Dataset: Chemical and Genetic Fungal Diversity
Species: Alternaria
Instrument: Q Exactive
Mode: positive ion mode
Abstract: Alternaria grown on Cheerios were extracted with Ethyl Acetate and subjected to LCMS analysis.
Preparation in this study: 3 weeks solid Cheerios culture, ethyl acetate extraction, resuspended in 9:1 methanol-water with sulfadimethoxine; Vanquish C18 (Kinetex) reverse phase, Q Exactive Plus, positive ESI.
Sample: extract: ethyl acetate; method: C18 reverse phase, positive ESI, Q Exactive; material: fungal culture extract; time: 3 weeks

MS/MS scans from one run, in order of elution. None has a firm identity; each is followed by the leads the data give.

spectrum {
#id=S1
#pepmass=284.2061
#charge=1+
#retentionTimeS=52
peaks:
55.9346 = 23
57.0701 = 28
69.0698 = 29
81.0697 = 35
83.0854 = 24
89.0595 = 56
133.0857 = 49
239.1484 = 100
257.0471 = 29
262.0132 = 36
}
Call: Ion formula probably C12H30NO6+.
Fragment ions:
- 239.1484 = C10H23O6+
- 133.0857 = C6H13O3+
- 89.0595 = C4H9O2+
- 83.0854 = C6H11+
- 81.0697 = C6H9+
- 69.0698 = C5H9+
- 57.0701 = C4H9+

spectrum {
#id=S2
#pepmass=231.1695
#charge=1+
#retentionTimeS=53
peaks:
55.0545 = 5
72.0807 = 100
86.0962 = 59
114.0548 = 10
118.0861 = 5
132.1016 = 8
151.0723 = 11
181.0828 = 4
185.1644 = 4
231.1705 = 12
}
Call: Ion C11H23N2O3+, likely [M+H]+ of C11H22N2O3; structure open. Likely class: Carboxylic acids and derivatives.
Fragment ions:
- 231.1705 = C11H23N2O3+ precursor
- 185.1644 = C10H21N2O+
- 132.1016 = C6H14NO2+
- 118.0861 = C5H12NO2+
- 114.0548 = C5H8NO2+
- 86.0962 = C5H12N+
- 72.0807 = C4H10N+
- 55.0545 = C4H7+
Ranked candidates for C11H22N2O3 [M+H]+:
- Valylleucine, CC(C)CC(NC(=O)C(N)C(C)C)C(=O)O, p=0.14
- ValylIsoleucine, CCC(C)C(NC(=O)C(N)C(C)C)C(=O)O, p=0.06
- not listed, p=0.80

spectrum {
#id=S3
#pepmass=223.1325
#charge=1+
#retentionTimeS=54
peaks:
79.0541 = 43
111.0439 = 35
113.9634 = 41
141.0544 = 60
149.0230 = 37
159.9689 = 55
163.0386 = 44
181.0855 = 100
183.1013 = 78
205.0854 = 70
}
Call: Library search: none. Formula: undetermined. Mass differences fit C3H6 to 181.0855. Low-mass fragments fit 141.0544 C7H9O3+, 111.0439 C6H7O2+, 79.0541 C6H7+.

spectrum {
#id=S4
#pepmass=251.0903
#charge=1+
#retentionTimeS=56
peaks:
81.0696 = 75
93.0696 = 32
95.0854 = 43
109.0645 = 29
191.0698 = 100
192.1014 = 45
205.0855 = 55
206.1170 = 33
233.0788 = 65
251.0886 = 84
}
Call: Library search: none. Formula: undetermined. Mass differences fit H2O to 233.0788, CH2O2 to 205.0855, C2H4O2 to 191.0698. Low-mass fragments fit 109.0645 C7H9O+, 95.0854 C7H11+, 93.0696 C7H9+, 81.0696 C6H9+.

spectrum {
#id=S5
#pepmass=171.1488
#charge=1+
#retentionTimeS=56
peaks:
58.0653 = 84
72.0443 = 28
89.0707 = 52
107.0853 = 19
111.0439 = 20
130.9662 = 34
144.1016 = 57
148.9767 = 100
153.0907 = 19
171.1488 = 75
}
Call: Ion formula probably C9H19N2O+.

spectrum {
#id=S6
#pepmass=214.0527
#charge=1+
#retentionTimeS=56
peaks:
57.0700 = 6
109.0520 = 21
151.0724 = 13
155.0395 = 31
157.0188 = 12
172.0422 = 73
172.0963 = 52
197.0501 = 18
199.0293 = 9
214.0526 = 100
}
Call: Ion C9H12NO3S+, likely [M+H]+ of C9H11NO3S; structure open.
Fragment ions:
- 214.0526 = C9H12NO3S+ precursor
- 199.0293 = C8H9NO3S+•
- 197.0501 = C9H11NO2S+•
- 172.0422 = C7H10NO2S+
- 157.0188 = C6H7NO2S+•
- 155.0395 = C7H9NOS+•
- 109.0520 = C6H7NO+•
- 57.0700 = C4H9+

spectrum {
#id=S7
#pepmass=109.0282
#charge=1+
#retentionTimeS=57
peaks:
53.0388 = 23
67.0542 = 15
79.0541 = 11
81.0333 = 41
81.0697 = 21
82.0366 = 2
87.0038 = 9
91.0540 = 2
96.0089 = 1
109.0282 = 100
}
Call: Tentatively 5-Hydroxymethyl-2-furancarboxaldehyde, O=Cc1ccc(CO)o1 or a related isomer (C6H6O3, [M+H-H2O]+).
Fragment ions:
- 109.0282 = C6H5O2+ precursor
- 81.0333 = C5H5O+
- 53.0388 = C4H5+
Ranked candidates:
- 5-Hydroxymethyl-2-furancarboxaldehyde, O=Cc1ccc(CO)o1 as [M+H-H2O]+, p=0.27
- 1,4-benzoquinone, O=C1C=CC(=O)C=C1 as [M+H]+, p=0.04
- not listed, p=0.69

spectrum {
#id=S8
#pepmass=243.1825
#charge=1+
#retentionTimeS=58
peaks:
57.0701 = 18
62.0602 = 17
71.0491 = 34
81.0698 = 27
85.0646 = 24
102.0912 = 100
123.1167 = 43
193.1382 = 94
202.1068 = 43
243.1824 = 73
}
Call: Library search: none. Formula: undetermined. Low-mass fragments fit 123.1167 C9H15+, 102.0912 C5H12NO+, 81.0698 C6H9+, 62.0602 C2H8NO+, 57.0701 C4H9+.

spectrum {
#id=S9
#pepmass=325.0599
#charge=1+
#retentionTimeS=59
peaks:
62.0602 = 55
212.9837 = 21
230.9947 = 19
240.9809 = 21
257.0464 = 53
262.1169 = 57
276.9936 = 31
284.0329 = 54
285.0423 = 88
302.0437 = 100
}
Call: Reads as iron adduct ion (FeC13H19NO5+).

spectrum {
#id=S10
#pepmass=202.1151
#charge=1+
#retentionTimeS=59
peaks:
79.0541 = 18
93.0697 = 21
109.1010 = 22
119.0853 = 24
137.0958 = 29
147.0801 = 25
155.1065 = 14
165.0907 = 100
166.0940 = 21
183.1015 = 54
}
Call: Ion C10H17O4+, likely [M+H]+ of C10H16O4; structure open. The selected precursor is its M+1 isotope peak.

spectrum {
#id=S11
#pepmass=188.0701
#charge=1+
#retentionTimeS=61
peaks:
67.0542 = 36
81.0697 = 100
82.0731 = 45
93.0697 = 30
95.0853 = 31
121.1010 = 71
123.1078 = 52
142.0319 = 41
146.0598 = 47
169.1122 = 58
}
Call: Ion formula probably C11H10NO2+. Much of the strong signal is not assigned to this ion.

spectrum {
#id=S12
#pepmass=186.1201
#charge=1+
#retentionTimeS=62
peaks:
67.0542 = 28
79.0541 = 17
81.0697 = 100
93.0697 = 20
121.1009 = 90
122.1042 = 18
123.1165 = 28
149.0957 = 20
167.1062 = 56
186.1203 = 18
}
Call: Ion C10H17O3+, likely [M+H]+ of C10H16O3; structure open. The selected precursor is its M+1 isotope peak.

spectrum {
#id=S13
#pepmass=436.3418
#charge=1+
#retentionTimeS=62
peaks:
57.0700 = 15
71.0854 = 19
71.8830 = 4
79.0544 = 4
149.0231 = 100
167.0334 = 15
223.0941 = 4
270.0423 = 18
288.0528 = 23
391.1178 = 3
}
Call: Ion C26H46NO4+, likely [M+NH4]+ of C26H42O4; structure open.
Fragment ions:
- 167.0334 = C8H7O4+
- 149.0231 = C8H5O3+
- 71.0854 = C5H11+
- 57.0700 = C4H9+
Ranked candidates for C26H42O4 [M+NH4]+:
- Dinonyl phthalate, CCCCCCCCCOC(=O)c1ccccc1C(=O)OCCCCCCCCC, p=0.11
- Octyl decyl phthalate, CCCCCCCCCCOC(=O)c1ccccc1C(=O)OCCCCCCCC, p=0.05
- 1-O-heptyl 2-O-undecyl benzene-1,2-dicarboxylate, CCCCCCCCCCCOC(=O)c1ccccc1C(=O)OCCCCCCC, p=0.04
- bis(2-ethylheptyl) benzene-1,2-dicarboxylate, CCCCCC(CC)COC(=O)c1ccccc1C(=O)OCC(CC)CCCCC, p=0.03
- not listed, p=0.77

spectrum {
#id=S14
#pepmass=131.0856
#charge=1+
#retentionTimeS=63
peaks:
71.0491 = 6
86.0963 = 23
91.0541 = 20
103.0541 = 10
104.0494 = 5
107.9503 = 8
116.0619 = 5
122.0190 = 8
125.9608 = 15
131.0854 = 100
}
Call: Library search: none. Formula: undetermined. Mass differences fit C2H4 to 103.0541. Low-mass fragments fit 103.0541 C8H7+, 91.0541 C7H7+. Possible markers: 91.0541 (benzyl or tropylium).

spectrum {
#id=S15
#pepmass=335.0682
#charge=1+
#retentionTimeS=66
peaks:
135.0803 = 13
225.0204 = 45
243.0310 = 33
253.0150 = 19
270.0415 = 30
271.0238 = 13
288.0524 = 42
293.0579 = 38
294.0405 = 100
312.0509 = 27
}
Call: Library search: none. Formula: undetermined. Mass differences fit C2H2O to 293.0579. Low-mass fragments fit 135.0803 C9H11O+.

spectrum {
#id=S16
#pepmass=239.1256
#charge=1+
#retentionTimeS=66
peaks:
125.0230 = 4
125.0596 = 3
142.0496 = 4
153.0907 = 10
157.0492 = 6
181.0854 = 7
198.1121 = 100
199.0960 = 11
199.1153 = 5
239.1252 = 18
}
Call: Ion formula probably C11H20NaO4+. Another ion of the same compound would help confirm this. Much of the strong signal is not assigned to this ion.

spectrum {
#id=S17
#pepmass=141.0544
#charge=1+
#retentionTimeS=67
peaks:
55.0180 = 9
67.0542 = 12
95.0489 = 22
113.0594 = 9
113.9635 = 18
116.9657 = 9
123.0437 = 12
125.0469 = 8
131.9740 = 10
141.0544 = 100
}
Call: Ion C7H9O3+, likely [M+H]+ of C7H8O3; structure open.
Fragment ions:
- 141.0544 = C7H9O3+ precursor
- 123.0437 = C7H7O2+
- 113.0594 = C6H9O2+
- 95.0489 = C6H7O+
- 67.0542 = C5H7+
- 55.0180 = C3H3O+

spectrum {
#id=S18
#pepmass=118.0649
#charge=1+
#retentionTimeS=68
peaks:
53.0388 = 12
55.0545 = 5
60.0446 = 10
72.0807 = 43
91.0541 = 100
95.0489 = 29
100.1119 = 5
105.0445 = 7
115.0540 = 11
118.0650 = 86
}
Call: Ion formula probably C8H8N+. A better scan would help confirm this.
Fragment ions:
- 118.0650 = C8H8N+ precursor
- 91.0541 = C7H7+
- 53.0388 = C4H5+

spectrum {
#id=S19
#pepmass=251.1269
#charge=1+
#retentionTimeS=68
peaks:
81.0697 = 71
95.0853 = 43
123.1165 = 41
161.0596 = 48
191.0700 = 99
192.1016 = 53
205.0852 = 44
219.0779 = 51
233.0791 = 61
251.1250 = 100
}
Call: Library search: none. Formula: undetermined. Mass differences fit C2H6O to 205.0852. Low-mass fragments fit 123.1165 C9H15+, 95.0853 C7H11+, 81.0697 C6H9+.

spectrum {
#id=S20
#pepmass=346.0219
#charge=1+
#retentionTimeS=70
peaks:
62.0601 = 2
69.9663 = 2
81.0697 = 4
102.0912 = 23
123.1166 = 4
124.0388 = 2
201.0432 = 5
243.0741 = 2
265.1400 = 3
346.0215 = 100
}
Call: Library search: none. Formula: undetermined. Low-mass fragments fit 124.0388 C6H6NO2+, 123.1166 C9H15+, 102.0912 C5H12NO+, 81.0697 C6H9+, 62.0601 C2H8NO+.

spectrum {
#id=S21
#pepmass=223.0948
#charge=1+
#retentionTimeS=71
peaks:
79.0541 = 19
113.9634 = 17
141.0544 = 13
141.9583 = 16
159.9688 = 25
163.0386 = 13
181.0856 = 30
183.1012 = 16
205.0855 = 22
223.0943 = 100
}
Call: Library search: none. Formula: undetermined. Mass differences fit H2O to 205.0855, C2H2O to 181.0856. Low-mass fragments fit 141.0544 C7H9O3+, 79.0541 C6H7+.

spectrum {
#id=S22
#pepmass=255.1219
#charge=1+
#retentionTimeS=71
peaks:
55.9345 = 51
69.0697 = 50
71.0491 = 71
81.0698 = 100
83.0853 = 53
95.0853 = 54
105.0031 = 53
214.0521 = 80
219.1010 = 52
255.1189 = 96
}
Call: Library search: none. Formula: undetermined. Mass differences fit 2 H2O to 219.1010. Low-mass fragments fit 95.0853 C7H11+, 83.0853 C6H11+, 81.0698 C6H9+, 71.0491 C4H7O+, 69.0697 C5H9+.

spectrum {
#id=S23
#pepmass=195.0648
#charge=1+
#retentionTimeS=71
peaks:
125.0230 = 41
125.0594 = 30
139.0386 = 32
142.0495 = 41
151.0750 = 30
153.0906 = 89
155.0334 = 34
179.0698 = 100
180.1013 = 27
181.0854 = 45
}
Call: Ion C10H11O4+, likely [M+H]+ of C10H10O4; structure open.

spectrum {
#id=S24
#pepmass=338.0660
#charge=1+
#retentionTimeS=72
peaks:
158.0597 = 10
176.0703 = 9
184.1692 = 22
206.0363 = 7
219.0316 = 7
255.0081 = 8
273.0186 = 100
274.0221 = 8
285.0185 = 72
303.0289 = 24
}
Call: Ion C12H18Cl2N3O4+, likely [M+NH4]+ of C12H14Cl2N2O4; structure open.
Fragment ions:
- 303.0289 = C12H13Cl2N2O3+
- 285.0185 = C12H11Cl2N2O2+
- 273.0186 = C11H11Cl2N2O2+
- 255.0081 = C11H9Cl2N2O+
- 219.0316 = C11H8ClN2O+
- 206.0363 = C11H9ClNO+
- 176.0703 = C10H10NO2+
- 158.0597 = C10H8NO+
Ranked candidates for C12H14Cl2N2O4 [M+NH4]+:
- NC(=O)c1ccc(C(O)C(CO)NC(=O)C(Cl)Cl)cc1, p=0.18
- O=CNc1ccc(C(O)C(CO)NC(=O)C(Cl)Cl)cc1 (in silico), p=0.12
- not listed, p=0.70

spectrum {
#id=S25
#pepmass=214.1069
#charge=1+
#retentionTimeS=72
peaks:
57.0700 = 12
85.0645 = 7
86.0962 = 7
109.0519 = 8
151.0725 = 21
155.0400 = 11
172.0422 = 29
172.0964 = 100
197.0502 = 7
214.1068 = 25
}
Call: Ion C10H16NO4+, likely [M+H]+ of C10H15NO4; structure open.
Fragment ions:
- 214.1068 = C10H16NO4+ precursor
- 172.0964 = C8H14NO3+
- 86.0962 = C5H12N+
- 85.0645 = C5H9O+
- 57.0700 = C4H9+

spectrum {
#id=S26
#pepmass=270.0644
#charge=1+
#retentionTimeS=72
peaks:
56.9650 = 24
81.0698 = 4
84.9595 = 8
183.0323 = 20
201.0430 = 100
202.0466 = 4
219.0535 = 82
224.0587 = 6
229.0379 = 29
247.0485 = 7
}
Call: Reads as calcium adduct ion (CaC10H16NO5+).

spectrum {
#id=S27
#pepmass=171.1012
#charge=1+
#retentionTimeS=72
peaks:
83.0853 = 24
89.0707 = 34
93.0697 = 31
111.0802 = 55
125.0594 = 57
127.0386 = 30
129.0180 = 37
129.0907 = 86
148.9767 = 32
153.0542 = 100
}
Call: Ion C9H15O3+, likely [M+H]+ of C9H14O3; structure open.
Fragment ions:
- 129.0907 = C7H13O2+
- 127.0386 = C6H7O3+
- 125.0594 = C7H9O2+
- 111.0802 = C7H11O+
- 93.0697 = C7H9+
- 83.0853 = C6H11+

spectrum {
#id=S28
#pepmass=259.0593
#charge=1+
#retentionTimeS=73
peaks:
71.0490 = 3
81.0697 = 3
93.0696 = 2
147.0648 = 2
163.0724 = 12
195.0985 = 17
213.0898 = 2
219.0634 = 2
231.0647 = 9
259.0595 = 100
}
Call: Ion formula probably C14H11O5+.

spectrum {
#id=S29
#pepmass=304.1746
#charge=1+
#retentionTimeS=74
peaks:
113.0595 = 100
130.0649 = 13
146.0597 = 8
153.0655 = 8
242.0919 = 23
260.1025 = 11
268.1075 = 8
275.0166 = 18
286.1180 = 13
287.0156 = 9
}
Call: [M+NH4]+ of C14H22O6; best candidate, uncertain: C=C(C)C(=O)OCCOCCOCCOC(=O)C(=C)C.
Fragment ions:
- 113.0595 = C6H9O2+
Ranked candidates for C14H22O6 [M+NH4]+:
- C=C(C)C(=O)OCCOCCOCCOC(=O)C(=C)C, p=0.69
- not listed, p=0.31

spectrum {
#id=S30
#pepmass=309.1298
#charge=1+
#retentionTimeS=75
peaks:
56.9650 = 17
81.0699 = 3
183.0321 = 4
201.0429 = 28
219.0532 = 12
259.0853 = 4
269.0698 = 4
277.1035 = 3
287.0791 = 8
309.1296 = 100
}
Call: Ion formula probably C14H22NaO6+. A better scan would help confirm this.

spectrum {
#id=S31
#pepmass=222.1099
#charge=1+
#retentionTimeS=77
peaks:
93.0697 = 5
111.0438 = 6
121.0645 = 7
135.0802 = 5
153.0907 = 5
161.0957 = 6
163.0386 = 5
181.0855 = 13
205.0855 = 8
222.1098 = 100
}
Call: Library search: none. Formula: undetermined. Low-mass fragments fit 111.0438 C6H7O2+, 93.0697 C7H9+.

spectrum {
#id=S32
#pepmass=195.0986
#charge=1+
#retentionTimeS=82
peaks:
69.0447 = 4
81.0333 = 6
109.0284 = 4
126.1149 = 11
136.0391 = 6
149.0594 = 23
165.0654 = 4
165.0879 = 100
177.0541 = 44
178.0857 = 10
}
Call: Ion formula probably C9H16NaO3+. A better scan would help confirm this.
Fragment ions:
- 165.0879 = C8H14NaO2+
- 81.0333 = C5H5O+

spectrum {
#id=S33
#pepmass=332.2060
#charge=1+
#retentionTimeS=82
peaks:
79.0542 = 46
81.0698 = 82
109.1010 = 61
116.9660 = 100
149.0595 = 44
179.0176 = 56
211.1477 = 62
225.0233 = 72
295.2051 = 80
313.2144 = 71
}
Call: Ion C16H30NO6+, likely [M+NH4]+ of C16H26O6; structure open.
Fragment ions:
- 149.0595 = C9H9O2+
- 109.1010 = C8H13+
- 81.0698 = C6H9+
- 79.0542 = C6H7+

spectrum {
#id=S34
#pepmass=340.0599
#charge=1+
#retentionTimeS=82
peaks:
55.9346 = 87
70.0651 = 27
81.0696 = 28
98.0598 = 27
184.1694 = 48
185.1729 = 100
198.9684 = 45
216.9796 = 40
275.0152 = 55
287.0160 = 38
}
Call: Reads as iron adduct ion (FeC14H20O6+).
